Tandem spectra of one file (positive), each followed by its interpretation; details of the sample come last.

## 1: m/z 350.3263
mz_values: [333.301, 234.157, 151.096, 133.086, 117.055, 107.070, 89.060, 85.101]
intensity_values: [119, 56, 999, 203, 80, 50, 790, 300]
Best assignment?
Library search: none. Formula: undetermined. Low-mass fragments fit 151.096 C6H15O4+, 117.055 C5H9O3+, 107.070 C4H11O3+, 89.060 C4H9O2+, 85.101 C6H13+. Eluted at 11.0 min.

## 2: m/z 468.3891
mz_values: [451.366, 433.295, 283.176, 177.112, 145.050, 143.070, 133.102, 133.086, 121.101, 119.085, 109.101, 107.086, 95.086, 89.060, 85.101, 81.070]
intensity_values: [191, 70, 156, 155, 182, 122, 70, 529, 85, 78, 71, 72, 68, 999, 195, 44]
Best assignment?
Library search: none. Formula: undetermined. Low-mass fragments fit 145.050 C6H9O4+, 143.070 C7H11O3+, 121.101 C9H13+, 119.085 C9H11+, 109.101 C8H13+, 107.086 C8H11+, 95.086 C7H11+, 89.060 C4H9O2+, 85.101 C6H13+. Eluted at 10.9 min.

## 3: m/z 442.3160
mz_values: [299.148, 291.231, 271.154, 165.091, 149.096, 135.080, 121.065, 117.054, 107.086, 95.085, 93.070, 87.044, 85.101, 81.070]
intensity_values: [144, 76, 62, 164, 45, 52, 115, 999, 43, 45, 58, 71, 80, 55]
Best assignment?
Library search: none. Formula: undetermined. Low-mass fragments fit 135.080 C9H11O+, 121.065 C8H9O+, 117.054 C5H9O3+, 93.070 C7H9+, 87.044 C4H7O2+, 85.101 C6H13+, 81.070 C6H9+. Eluted at 11.0 min.

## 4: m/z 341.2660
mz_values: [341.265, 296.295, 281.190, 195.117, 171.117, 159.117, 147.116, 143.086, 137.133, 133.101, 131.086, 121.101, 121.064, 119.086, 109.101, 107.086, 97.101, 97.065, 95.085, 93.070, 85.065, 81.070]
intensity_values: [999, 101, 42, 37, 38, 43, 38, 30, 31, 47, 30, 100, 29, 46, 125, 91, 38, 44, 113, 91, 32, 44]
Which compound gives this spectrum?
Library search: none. Formula: undetermined. Low-mass fragments fit 137.133 C10H17+, 131.086 C10H11+, 121.101 C9H13+, 119.086 C9H11+, 109.101 C8H13+, 107.086 C8H11+, 97.101 C7H13+, 97.065 C6H9O+, 95.085 C7H11+, 93.070 C7H9+, 85.065 C5H9O+, 81.070 C6H9+. Eluted at 10.9 min.

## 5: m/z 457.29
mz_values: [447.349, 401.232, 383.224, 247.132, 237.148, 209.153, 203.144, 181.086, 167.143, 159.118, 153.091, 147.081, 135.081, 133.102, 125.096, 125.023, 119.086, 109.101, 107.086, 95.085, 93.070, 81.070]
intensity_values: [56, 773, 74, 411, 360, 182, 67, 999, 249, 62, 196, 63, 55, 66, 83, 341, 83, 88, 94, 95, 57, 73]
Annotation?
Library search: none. Formula: undetermined. Low-mass fragments fit 167.143 C11H19O+, 153.091 C9H13O2+, 125.096 C8H13O+, 125.023 C6H5O3+, 119.086 C9H11+, 109.101 C8H13+, 107.086 C8H11+, 95.085 C7H11+, 93.070 C7H9+, 81.070 C6H9+. Eluted at 10.8 min.

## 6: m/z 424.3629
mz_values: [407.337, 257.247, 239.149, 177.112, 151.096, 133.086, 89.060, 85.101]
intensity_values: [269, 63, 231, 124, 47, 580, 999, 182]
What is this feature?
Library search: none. Formula: undetermined. Low-mass fragments fit 89.060 C4H9O2+, 85.101 C6H13+. Eluted at 10.9 min.

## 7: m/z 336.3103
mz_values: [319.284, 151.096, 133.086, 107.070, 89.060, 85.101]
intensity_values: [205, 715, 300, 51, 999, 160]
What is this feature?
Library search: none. Formula: undetermined. Low-mass fragments fit 151.096 C6H15O4+, 107.070 C4H11O3+, 89.060 C4H9O2+, 85.101 C6H13+. Eluted at 10.9 min.

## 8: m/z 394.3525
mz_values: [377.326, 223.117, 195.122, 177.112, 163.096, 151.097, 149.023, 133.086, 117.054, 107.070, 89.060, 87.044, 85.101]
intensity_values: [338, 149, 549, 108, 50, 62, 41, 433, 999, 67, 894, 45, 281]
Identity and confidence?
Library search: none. Formula: undetermined. Low-mass fragments fit 151.097 C6H15O4+, 117.054 C5H9O3+, 107.070 C4H11O3+, 89.060 C4H9O2+, 85.101 C6H13+. Eluted at 11.0 min.

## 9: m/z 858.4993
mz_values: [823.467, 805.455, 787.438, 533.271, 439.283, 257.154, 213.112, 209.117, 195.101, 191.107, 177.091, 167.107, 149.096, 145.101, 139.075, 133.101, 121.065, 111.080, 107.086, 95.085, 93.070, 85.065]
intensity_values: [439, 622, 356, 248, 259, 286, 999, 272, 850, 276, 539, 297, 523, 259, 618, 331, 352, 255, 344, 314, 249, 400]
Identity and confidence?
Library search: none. Formula: undetermined. Low-mass fragments fit 167.107 C10H15O2+, 149.096 C10H13O+, 139.075 C8H11O2+, 121.065 C8H9O+, 111.080 C7H11O+, 107.086 C8H11+, 95.085 C7H11+, 93.070 C7H9+, 85.065 C5H9O+. Eluted at 11.0 min.

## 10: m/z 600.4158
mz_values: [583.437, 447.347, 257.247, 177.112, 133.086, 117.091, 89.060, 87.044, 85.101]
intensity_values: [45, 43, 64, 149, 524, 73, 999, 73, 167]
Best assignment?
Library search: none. Formula: undetermined. Low-mass fragments fit 117.091 C6H13O2+, 89.060 C4H9O2+, 87.044 C4H7O2+, 85.101 C6H13+. Eluted at 10.8 min.

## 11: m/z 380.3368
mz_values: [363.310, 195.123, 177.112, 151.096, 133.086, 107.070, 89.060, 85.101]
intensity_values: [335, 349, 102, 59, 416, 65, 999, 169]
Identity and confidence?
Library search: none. Formula: undetermined. Low-mass fragments fit 151.096 C6H15O4+, 107.070 C4H11O3+, 89.060 C4H9O2+, 85.101 C6H13+. Eluted at 10.9 min.

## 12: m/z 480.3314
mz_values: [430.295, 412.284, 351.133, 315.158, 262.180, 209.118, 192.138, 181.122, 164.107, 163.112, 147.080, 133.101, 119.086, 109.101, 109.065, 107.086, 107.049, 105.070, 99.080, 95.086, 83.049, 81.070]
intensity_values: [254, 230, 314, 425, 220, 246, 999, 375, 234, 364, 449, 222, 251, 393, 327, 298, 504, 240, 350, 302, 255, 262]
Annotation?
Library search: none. Formula: undetermined. Low-mass fragments fit 164.107 C10H14NO+, 163.112 C11H15O+, 119.086 C9H11+, 109.101 C8H13+, 109.065 C7H9O+, 107.086 C8H11+, 107.049 C7H7O+, 105.070 C8H9+, 99.080 C6H11O+, 95.086 C7H11+, 83.049 C5H7O+, 81.070 C6H9+. Eluted at 10.8 min.

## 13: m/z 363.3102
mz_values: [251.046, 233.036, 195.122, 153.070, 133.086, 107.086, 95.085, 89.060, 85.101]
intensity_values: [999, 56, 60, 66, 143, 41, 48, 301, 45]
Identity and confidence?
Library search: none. Formula: undetermined. Low-mass fragments fit 89.060 C4H9O2+. Eluted at 10.9 min.

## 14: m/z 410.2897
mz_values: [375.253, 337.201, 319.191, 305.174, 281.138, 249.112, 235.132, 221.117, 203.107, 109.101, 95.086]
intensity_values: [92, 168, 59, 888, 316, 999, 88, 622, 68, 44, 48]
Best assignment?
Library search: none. Formula: undetermined. Eluted at 10.8 min.

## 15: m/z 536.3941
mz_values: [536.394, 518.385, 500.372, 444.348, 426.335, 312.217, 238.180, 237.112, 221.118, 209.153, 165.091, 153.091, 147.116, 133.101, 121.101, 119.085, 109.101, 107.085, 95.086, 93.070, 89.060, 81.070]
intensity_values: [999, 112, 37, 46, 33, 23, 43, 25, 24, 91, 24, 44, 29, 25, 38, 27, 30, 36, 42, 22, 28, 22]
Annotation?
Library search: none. Formula: undetermined. Low-mass fragments fit 165.091 C10H13O2+, 147.116 C11H15+, 121.101 C9H13+, 119.085 C9H11+, 109.101 C8H13+, 107.085 C8H11+, 95.086 C7H11+, 93.070 C7H9+, 89.060 C4H9O2+, 81.070 C6H9+. Eluted at 10.9 min.
